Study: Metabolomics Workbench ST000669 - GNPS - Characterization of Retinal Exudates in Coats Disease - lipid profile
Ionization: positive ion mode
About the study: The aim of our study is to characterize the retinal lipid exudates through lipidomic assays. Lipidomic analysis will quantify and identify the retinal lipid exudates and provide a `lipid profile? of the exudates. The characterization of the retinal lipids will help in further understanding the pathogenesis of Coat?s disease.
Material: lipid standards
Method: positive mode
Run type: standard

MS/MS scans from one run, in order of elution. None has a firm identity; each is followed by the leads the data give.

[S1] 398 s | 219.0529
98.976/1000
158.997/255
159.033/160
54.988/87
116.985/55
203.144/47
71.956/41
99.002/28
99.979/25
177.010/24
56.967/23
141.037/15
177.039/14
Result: Likely metal adduct ion. Confidence 0.60.

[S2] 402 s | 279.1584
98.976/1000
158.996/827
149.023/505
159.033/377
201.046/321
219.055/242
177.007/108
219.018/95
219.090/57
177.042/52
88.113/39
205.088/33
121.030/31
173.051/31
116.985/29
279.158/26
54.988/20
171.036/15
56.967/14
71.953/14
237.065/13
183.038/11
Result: Probably not a sample metabolite as such: calcium adduct ion, CaC10H27N2O4+. Confidence 0.73.

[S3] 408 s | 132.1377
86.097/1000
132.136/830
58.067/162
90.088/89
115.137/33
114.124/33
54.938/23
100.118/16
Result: Formula candidates: C7H18NO+ 0.74. Losses from the precursor: C2H6O to 86.097. Small ions: 86.097 C5H12N+.

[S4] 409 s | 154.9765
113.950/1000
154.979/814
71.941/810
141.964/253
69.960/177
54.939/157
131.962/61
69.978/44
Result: Likely inorganic or metal-containing ion. Confidence 0.80.

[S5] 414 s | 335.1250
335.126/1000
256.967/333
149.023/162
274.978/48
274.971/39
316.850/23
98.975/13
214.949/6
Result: Tentative composition C19H20NaO4+.

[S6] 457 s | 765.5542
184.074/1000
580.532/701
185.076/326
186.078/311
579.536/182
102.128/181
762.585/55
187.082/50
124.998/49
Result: Probably SM 38:6;O3, C43H77N2O7P, as [M+H]+. Confidence 0.72.
Peak formulas, by exact mass: 102.128 = C6H16N+; 184.074 = C5H15NO4P+; 580.532 = C36H70NO4+ (C7H8NO3P lost)

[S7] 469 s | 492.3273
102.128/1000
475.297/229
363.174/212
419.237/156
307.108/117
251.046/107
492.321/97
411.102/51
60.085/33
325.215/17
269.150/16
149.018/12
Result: Formula candidates: C27H46N3O3S+ 0.19. Small ions: 102.128 C6H16N+.

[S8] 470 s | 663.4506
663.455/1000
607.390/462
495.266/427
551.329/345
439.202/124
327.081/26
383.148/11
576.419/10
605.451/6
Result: [M+H]+ of C42H63O4P, probably Tris(2,4-di-tert-butylphenyl)phosphate, CC(C)(C)c1ccc(OP(=O)(Oc2ccc(C(C)(C)C)cc2C(C)(C)C)Oc2ccc(C(C)(C)C)cc2C(C)(C)C)c(C(C)(C)C)c1. Class: Organic phosphoric acids and derivatives. Confidence 0.79.
Peak formulas, by exact mass: 439.202 = C26H32O4P+; 495.266 = C30H40O4P+ (C12H24 lost); 551.329 = C34H48O4P+ (C8H16 lost); 607.390 = C38H56O4P+ (C4H8 lost); 663.455 = C42H64O4P+ precursor
Candidates for C42H63O4P [M+H]+, with the chance of each: Tris(2,4-di-tert-butylphenyl)phosphate, CC(C)(C)c1ccc(OP(=O)(Oc2ccc(C(C)(C)C)cc2C(C)(C)C)Oc2ccc(C(C)(C)C)cc2C(C)(C)C)c(C(C)(C)C)c1: 0.79; tris(3,5-ditert-butylphenyl) phosphate, CC(C)(C)c1cc(OP(=O)(Oc2cc(C(C)(C)C)cc(C(C)(C)C)c2)Oc2cc(C(C)(C)C)cc(C(C)(C)C)c2)cc(C(C)(C)C)c1: 0.04; none of these: 0.17
